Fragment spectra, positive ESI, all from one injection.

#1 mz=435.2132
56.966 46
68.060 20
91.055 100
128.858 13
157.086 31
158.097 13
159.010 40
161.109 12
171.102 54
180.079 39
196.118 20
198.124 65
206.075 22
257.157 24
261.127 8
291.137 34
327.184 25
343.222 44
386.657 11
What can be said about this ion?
Fragments with one fitting formula: 171.102 C9H15O3+, 158.097 C11H12N+, 91.055 C7H7+. Possible markers: 91.055 (benzyl or tropylium). Observed at 427 s.

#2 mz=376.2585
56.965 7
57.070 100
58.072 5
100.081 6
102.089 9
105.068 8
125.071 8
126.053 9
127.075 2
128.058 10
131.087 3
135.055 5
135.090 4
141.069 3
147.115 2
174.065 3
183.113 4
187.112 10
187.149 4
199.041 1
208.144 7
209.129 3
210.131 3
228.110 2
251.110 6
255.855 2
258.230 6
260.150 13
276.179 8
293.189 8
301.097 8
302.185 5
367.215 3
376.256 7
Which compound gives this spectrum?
Best ion formula, uncertain: C21H34N3O3+. Observed at 427 s.
Fragment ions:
m/z 57.070 C4H9+
m/z 125.071 C6H9N2O+
m/z 135.055 C7H7N2O+
m/z 187.112 C13H15O+ (C8H19N3O2 lost)
m/z 208.144 C11H18N3O+ (C10H16O2 lost)
m/z 376.256 C21H34N3O3+ precursor
Possible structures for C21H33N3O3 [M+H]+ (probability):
CC(C)(C)C(=O)Nc1cc(NC(=O)C(C)(C)C)cc(NC(=O)C(C)(C)C)c1 (15%)
other (85%)

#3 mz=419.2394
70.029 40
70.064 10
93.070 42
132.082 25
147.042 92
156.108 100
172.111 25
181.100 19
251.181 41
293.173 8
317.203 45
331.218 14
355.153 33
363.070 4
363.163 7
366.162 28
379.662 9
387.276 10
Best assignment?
Fragments with one fitting formula: 132.082 C9H10N+, 93.070 C7H9+, 70.029 C3H4NO+. Observed at 427 s.

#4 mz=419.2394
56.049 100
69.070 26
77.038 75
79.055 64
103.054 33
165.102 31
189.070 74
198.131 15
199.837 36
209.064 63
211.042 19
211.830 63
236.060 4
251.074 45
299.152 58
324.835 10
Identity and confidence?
Fragments with one fitting formula: 77.038 C6H5+, 69.070 C5H9+. Observed at 428 s.

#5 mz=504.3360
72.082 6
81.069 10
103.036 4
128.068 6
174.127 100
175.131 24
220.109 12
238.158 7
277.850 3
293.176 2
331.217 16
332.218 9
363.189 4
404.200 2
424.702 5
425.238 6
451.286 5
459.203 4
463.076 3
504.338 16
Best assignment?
Fragments with one fitting formula: 174.127 C12H16N+, 81.069 C6H9+. Observed at 428 s.

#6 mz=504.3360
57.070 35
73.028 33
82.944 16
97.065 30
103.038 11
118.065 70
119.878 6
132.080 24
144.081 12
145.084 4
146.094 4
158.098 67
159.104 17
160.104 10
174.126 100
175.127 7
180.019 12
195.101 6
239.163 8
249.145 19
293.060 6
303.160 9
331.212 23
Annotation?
Fragments with one fitting formula: 144.081 C10H10N+, 118.065 C8H8N+, 97.065 C6H9O+, 73.028 C3H5O2+, 57.070 C4H9+. Observed at 428 s.

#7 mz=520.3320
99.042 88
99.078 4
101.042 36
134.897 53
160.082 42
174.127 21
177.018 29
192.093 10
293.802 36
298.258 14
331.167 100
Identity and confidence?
Ion formula C22H50NO12+; adduct and structure open. A better scan would help confirm this. Much of the strong signal is not assigned to this ion. Observed at 428 s.

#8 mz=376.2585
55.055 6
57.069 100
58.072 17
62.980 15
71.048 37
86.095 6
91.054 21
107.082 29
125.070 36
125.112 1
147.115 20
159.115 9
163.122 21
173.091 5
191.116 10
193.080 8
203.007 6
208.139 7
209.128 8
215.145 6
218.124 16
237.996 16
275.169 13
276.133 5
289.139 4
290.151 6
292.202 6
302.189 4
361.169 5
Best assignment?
Likely formula C21H33N3O3 ([M+H]+, ion C21H34N3O3+). A better scan would help confirm this. Observed at 429 s.
Fragment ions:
m/z 55.055 C4H7+
m/z 57.069 C4H9+
m/z 71.048 C4H7O+
m/z 91.054 C7H7+
m/z 107.082 C3H11N2O2+
m/z 290.151 C15H20N3O3+ (C6H14 lost)
m/z 292.202 C16H26N3O2+ (C5H8O lost)
Possible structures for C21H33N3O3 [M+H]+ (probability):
CC(C)(C)C(=O)Nc1cc(NC(=O)C(C)(C)C)cc(NC(=O)C(C)(C)C)c1 (19%)
other (81%)

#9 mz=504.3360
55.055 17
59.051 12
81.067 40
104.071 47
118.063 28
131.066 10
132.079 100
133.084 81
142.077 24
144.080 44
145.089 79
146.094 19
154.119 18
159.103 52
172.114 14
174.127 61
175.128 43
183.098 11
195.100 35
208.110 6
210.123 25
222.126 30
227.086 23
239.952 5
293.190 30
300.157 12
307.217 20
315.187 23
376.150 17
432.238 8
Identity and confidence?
Fragments with one fitting formula: 174.127 C12H16N+, 104.071 C4H10NO2+. Observed at 430 s.

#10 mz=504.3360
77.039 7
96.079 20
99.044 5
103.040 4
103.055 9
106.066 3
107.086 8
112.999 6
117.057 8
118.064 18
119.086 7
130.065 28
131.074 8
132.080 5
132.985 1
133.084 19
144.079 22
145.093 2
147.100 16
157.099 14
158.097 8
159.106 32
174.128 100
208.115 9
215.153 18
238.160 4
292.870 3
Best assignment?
Fragments with one fitting formula: 174.128 C12H16N+, 130.065 C9H8N+, 119.086 C9H11+, 107.086 C8H11+, 103.055 C8H7+, 77.039 C6H5+. Possible markers: 130.065 (indole methylene). Observed at 432 s.

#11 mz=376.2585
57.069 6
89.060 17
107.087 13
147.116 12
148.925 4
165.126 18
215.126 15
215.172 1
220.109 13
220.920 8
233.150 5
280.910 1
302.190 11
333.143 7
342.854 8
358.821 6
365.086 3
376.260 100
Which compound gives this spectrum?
Likely formula C21H33N3O3 ([M+H]+, ion C21H34N3O3+). A better scan would help confirm this. Observed at 432 s.
Fragment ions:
m/z 57.069 C4H9+
m/z 147.116 C11H15+
m/z 165.126 C9H15N3+•
m/z 376.260 C21H34N3O3+ precursor
Possible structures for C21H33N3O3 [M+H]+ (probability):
CC(C)(C)C(=O)Nc1cc(NC(=O)C(C)(C)C)cc(NC(=O)C(C)(C)C)c1 (19%)
other (81%)

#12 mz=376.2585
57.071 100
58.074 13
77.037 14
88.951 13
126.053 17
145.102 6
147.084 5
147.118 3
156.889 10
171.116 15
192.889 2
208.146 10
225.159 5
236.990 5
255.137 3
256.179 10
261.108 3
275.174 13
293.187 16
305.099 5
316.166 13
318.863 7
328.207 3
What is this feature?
Likely formula C21H33N3O3 ([M+H]+, ion C21H34N3O3+). A better scan would help confirm this. Observed at 432 s.
Fragment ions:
m/z 57.071 C4H9+
m/z 145.102 C11H13+
m/z 171.116 C13H15+
m/z 208.146 C11H18N3O+ (C10H16O2 lost)
m/z 225.159 C12H21N2O2+ (C9H13NO lost)
m/z 293.187 C16H25N2O3+ (C5H9N lost)
Possible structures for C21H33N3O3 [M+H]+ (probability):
CC(C)(C)C(=O)Nc1cc(NC(=O)C(C)(C)C)cc(NC(=O)C(C)(C)C)c1 (19%)
other (81%)

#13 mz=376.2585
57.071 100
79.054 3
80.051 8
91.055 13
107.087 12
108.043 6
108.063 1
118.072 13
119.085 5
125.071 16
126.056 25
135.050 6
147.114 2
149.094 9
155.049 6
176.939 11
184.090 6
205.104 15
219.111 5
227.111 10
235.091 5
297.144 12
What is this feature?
Best ion formula, uncertain: C21H34N3O3+. A better scan would help confirm this. Observed at 432 s.

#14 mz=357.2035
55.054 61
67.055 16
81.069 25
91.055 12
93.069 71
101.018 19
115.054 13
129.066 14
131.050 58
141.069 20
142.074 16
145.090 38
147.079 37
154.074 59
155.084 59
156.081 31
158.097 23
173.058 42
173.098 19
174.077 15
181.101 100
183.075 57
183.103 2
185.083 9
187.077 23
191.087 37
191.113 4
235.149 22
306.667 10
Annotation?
Likely formula C20H30O4 ([M+Na]+, ion C20H30NaO4+). A better scan would help confirm this. Observed at 433 s.
Fragment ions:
m/z 55.054 C4H7+
m/z 67.055 C5H7+
m/z 81.069 C6H9+
m/z 91.055 C7H7+
m/z 93.069 C7H9+
m/z 115.054 C9H7+
m/z 131.050 C9H7O+
m/z 141.069 C11H9+
m/z 147.079 C8H12NaO+
m/z 173.058 C9H10NaO2+ (C11H20O2 lost)
m/z 181.101 C14H13+ (C6H17NaO4 lost)
m/z 235.149 C18H19+ (C2H11NaO4 lost)

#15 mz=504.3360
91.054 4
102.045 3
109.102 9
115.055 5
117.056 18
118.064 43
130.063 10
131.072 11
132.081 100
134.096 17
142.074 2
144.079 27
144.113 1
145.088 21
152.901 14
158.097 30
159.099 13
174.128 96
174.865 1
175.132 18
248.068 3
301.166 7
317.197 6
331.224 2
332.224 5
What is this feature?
Fragments with one fitting formula: 174.128 C12H16N+, 158.097 C11H12N+, 132.081 C9H10N+, 115.055 C9H7+, 109.102 C8H13+. Observed at 434 s.

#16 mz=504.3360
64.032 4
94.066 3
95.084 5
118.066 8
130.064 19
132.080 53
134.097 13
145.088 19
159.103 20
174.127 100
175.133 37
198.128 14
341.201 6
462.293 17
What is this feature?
Fragments with one fitting formula: 174.127 C12H16N+, 134.097 C9H12N+, 132.080 C9H10N+. Observed at 435 s.

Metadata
Sample origin: Tolypocladium inflatum
MS platform: 6545 Q-TOF LC/MS
Preparation in this study: Fungal extracts were prefractionated and further separated by HPLC; fractions analysed on an Agilent 6545 Q-TOF LC/MS.
Dataset: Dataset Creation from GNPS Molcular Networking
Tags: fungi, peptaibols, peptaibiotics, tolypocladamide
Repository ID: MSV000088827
